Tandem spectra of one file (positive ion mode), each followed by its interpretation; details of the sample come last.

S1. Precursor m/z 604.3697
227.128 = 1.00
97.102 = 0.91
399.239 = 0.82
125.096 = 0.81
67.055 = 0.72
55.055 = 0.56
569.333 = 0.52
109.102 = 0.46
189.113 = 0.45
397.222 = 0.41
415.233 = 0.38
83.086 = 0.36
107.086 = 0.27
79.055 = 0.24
Tentative composition C30H54NO11+. Collision energy 27.5.
Peaks: m/z 55.055 C4H7+; m/z 67.055 C5H7+; m/z 79.055 C6H7+; m/z 83.086 C6H11+; m/z 97.102 C7H13+; m/z 107.086 C8H11+; m/z 109.102 C8H13+; m/z 125.096 C8H13O+; m/z 189.113 C9H17O4+; m/z 227.128 C12H19O4+; m/z 397.222 C21H33O7+; m/z 399.239 C21H35O7+; m/z 415.233 C21H35O8+ loss of C9H19NO3; m/z 569.333 C30H49O10+ loss of H2O + NH3

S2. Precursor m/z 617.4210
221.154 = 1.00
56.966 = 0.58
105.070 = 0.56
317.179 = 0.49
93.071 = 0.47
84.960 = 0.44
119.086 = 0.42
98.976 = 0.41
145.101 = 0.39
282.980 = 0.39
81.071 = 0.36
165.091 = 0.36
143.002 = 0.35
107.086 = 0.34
C40H57O5+; most likely C40H56O5 as [M+H]+. No structure assigned. Collision energy 27.5.
Peaks: m/z 81.071 C6H9+; m/z 93.071 C7H9+; m/z 105.070 C8H9+; m/z 107.086 C8H11+; m/z 119.086 C9H11+; m/z 145.101 C11H13+; m/z 165.091 C10H13O2+; m/z 221.154 C14H21O2+

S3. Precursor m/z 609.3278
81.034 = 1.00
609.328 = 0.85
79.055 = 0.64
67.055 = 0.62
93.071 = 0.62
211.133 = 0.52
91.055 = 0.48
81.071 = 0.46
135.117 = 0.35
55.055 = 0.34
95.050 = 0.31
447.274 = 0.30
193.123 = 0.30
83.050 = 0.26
Tentative composition C32H49O11+. Collision energy 27.5.
Peaks: m/z 55.055 C4H7+; m/z 67.055 C5H7+; m/z 79.055 C6H7+; m/z 81.034 C5H5O+; m/z 81.071 C6H9+; m/z 83.050 C5H7O+; m/z 91.055 C7H7+; m/z 93.071 C7H9+; m/z 95.050 C6H7O+; m/z 135.117 C10H15+; m/z 193.123 C12H17O2+; m/z 211.133 C12H19O3+; m/z 447.274 C26H39O6+ loss of C6H10O5; m/z 609.328 C32H49O11+ precursor

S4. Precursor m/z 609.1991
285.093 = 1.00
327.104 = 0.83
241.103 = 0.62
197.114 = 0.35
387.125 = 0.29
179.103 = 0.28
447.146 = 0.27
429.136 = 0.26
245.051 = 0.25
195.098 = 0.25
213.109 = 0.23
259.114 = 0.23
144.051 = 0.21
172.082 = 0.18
Losses from the precursor: C6H10O5 to 447.146, C6H12O6 to 429.136, C12H20O10 to 285.093. Collision energy 27.5.

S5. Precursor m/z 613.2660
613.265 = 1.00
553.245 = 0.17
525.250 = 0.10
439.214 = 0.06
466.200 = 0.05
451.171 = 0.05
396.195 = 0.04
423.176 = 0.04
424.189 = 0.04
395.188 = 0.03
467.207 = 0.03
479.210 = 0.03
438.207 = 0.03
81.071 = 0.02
Losses from the precursor: C2H4O2 to 553.245. Collision energy 27.5.

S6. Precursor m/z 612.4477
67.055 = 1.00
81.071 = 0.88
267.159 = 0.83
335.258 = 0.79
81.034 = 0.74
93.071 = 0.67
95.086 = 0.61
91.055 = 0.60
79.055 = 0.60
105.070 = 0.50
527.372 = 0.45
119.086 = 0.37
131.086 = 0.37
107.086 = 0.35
C34H62NO8+; most likely C34H58O8 as [M+NH4]+. No structure assigned. Collision energy 27.5.
Peaks: m/z 67.055 C5H7+; m/z 79.055 C6H7+; m/z 81.034 C5H5O+; m/z 81.071 C6H9+; m/z 91.055 C7H7+; m/z 93.071 C7H9+; m/z 95.086 C7H11+; m/z 105.070 C8H9+; m/z 107.086 C8H11+; m/z 119.086 C9H11+; m/z 131.086 C10H11+; m/z 267.159 C15H23O4+; m/z 335.258 C21H35O3+

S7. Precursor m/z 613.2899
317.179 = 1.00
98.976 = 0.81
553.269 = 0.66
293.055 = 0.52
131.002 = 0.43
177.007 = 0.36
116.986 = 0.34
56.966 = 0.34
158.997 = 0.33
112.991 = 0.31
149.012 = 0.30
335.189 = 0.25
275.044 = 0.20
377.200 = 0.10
Losses from the precursor: C2H4O2 to 553.269. Collision energy 27.5.

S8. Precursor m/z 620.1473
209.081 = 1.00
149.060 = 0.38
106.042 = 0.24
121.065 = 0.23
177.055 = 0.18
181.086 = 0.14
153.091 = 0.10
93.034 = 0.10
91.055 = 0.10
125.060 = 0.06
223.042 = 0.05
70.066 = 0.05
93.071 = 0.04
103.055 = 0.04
By mass alone: 153.091 C9H13O2+, 125.060 C7H9O2+, 121.065 C8H9O+. Collision energy 27.5.

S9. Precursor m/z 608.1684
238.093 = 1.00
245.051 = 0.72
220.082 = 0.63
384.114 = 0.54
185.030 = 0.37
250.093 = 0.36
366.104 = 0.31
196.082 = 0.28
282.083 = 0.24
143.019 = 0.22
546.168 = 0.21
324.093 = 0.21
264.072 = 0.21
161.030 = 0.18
Unassigned. Collision energy 27.5.

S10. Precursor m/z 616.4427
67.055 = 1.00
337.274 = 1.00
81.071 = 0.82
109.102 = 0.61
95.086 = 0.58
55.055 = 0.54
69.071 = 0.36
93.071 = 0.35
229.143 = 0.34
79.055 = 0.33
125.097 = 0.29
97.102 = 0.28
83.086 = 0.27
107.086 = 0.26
C33H62NO9+; most likely C33H58O9 as [M+NH4]+. No structure assigned. Collision energy 27.5.
Peaks: m/z 55.055 C4H7+; m/z 67.055 C5H7+; m/z 69.071 C5H9+; m/z 79.055 C6H7+; m/z 81.071 C6H9+; m/z 83.086 C6H11+; m/z 93.071 C7H9+; m/z 95.086 C7H11+; m/z 97.102 C7H13+; m/z 107.086 C8H11+; m/z 109.102 C8H13+; m/z 125.097 C8H13O+; m/z 229.143 C12H21O4+; m/z 337.274 C21H37O3+

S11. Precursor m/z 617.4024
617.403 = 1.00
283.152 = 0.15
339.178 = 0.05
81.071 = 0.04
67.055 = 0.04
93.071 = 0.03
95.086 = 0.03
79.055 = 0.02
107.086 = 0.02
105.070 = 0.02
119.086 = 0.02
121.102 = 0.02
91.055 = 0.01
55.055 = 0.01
C34H58NaO8+; most likely C34H58O8 as [M+Na]+. No structure assigned. Collision energy 27.5.
Peaks: m/z 55.055 C4H7+; m/z 67.055 C5H7+; m/z 79.055 C6H7+; m/z 81.071 C6H9+; m/z 91.055 C7H7+; m/z 93.071 C7H9+; m/z 95.086 C7H11+; m/z 105.070 C8H9+; m/z 107.086 C8H11+; m/z 119.086 C9H11+; m/z 121.102 C9H13+; m/z 283.152 C13H24NaO5+; m/z 339.178 C16H28NaO6+; m/z 617.403 C34H58NaO8+ precursor

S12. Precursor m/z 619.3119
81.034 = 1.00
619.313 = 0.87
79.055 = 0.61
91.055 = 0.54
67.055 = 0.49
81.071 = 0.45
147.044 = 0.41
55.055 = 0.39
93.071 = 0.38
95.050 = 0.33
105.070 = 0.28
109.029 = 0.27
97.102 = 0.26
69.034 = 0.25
Tentative composition C33H47O11+. Collision energy 27.5.
Peaks: m/z 55.055 C4H7+; m/z 67.055 C5H7+; m/z 69.034 C4H5O+; m/z 79.055 C6H7+; m/z 81.034 C5H5O+; m/z 81.071 C6H9+; m/z 91.055 C7H7+; m/z 93.071 C7H9+; m/z 95.050 C6H7O+; m/z 97.102 C7H13+; m/z 105.070 C8H9+; m/z 109.029 C6H5O2+; m/z 147.044 C9H7O2+; m/z 619.313 C33H47O11+ precursor

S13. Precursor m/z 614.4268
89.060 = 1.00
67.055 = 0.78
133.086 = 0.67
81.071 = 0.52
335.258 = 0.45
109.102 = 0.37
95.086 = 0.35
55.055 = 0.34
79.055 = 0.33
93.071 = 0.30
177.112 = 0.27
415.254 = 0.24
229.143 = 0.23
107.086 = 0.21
Tentative composition C33H60NO9+. Collision energy 27.5.
Peaks: m/z 55.055 C4H7+; m/z 67.055 C5H7+; m/z 79.055 C6H7+; m/z 81.071 C6H9+; m/z 93.071 C7H9+; m/z 95.086 C7H11+; m/z 107.086 C8H11+; m/z 109.102 C8H13+; m/z 229.143 C12H21O4+; m/z 335.258 C21H35O3+

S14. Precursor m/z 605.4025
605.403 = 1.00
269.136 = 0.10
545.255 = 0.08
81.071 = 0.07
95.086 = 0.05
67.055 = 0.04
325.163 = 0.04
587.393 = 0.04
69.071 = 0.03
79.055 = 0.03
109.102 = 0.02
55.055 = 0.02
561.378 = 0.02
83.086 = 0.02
Losses from the precursor: H2O to 587.393. By mass alone: 109.102 C8H13+, 95.086 C7H11+, 83.086 C6H11+, 81.071 C6H9+, 79.055 C6H7+. Collision energy 27.5.

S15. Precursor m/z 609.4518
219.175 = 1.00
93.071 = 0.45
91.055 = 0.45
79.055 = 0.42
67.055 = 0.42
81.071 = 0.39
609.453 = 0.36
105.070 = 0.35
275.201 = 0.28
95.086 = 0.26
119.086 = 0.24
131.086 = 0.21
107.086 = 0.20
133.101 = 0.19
Tentative composition C39H61O5+. Collision energy 27.5.
Peaks: m/z 67.055 C5H7+; m/z 79.055 C6H7+; m/z 81.071 C6H9+; m/z 91.055 C7H7+; m/z 93.071 C7H9+; m/z 95.086 C7H11+; m/z 105.070 C8H9+; m/z 107.086 C8H11+; m/z 119.086 C9H11+; m/z 131.086 C10H11+; m/z 133.101 C10H13+; m/z 219.175 C15H23O+; m/z 275.201 C18H27O2+; m/z 609.453 C39H61O5+ precursor

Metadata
Study organism: Juncus setchuensis
Mass spectrometer: Q Exactive
Project: Reference metabolome of Juncus setchuensis, several tissues, redundant spectra removed
